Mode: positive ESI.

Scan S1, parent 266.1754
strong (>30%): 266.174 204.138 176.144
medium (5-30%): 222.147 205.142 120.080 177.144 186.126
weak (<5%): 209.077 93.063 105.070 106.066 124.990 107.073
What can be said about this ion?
Ion formula probably C15H24NO3+. RT 3.1 min.
Assigned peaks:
  m/z 105.070 C8H9+
  m/z 106.066 C7H8N+
  m/z 120.080 C8H10N+
  m/z 176.144 C12H18N+ (loss of C3H6O3)
  m/z 186.126 C13H16N+ (loss of C2H8O3)
  m/z 204.138 C13H18NO+ (loss of C2H6O2)
  m/z 222.147 C13H20NO2+ (loss of C2H4O)
  m/z 266.174 precursor

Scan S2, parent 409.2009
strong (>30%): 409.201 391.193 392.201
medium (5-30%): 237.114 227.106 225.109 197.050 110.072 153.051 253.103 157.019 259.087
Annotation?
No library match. Candidate ion formulas, none certain: C23H26FN4O2+ (score 0.45, explains 100%). RT 3.2 min.

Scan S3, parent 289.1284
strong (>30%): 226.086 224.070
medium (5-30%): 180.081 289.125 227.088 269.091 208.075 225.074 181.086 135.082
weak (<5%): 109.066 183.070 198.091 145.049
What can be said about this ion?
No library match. Candidate ion formulas, none certain: C14H17N4O3+ (score 0.16, explains 69%). RT 3.2 min.

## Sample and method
Organism: Homo sapiens
Acquired on: maXis
Preparation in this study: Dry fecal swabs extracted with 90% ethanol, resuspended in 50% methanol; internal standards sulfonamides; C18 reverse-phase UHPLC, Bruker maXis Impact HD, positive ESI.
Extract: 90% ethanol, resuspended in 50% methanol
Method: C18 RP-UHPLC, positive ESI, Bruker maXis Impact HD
Material: feces (swab extract)
Dataset: feeding study
Tags: human, fecal, swab wash test
